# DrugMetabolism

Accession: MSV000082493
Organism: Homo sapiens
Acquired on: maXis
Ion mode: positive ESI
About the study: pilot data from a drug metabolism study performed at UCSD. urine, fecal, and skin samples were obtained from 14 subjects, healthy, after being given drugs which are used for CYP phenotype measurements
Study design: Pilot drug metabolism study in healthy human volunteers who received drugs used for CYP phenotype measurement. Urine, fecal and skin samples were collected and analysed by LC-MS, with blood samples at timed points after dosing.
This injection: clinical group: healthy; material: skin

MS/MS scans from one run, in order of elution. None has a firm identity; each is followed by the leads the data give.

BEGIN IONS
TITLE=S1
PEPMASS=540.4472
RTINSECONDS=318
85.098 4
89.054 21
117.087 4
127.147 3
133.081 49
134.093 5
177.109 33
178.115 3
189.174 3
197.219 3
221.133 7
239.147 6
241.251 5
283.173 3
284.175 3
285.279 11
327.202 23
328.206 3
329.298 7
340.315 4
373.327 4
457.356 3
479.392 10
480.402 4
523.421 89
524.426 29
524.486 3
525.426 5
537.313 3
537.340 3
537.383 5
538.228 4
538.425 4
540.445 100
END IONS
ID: Tentatively CCCCCCCCCCCCCCOCCOCCOCCOCCOCCOCCOCCO or a related isomer (C28H58O8, [M+NH4]+).
Annotated peaks: 239.147 C10H23O6+; 241.251 C16H33O+; 285.279 C18H37O2+; 327.202 C14H31O8+; 479.392 C26H55O7+; 523.421 C28H59O8+; 540.445 precursor
Candidates for C28H58O8 [M+NH4]+, with the chance of each: CCCCCCCCCCCCCCOCCOCCOCCOCCOCCOCCOCCO: 0.62; something else: 0.38

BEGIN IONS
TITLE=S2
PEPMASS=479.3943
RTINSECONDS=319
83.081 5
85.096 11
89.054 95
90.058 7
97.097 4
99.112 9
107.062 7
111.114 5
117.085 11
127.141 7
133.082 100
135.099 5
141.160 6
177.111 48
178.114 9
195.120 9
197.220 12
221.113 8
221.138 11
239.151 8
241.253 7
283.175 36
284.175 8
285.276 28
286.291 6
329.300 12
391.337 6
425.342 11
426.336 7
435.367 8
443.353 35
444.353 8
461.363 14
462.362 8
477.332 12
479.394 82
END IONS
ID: Likely formula C26H54O7 ([M+H]+, ion C26H55O7+). Much of the strong signal is not assigned to this ion.

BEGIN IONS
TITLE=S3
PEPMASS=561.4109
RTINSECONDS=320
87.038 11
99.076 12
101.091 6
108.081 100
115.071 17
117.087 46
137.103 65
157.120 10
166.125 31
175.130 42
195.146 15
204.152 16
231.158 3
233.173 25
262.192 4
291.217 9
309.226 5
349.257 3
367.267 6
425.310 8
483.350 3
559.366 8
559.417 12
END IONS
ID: Tentative composition C34H57O6+. A better scan would help confirm this. Much of the strong signal is not assigned to this ion.
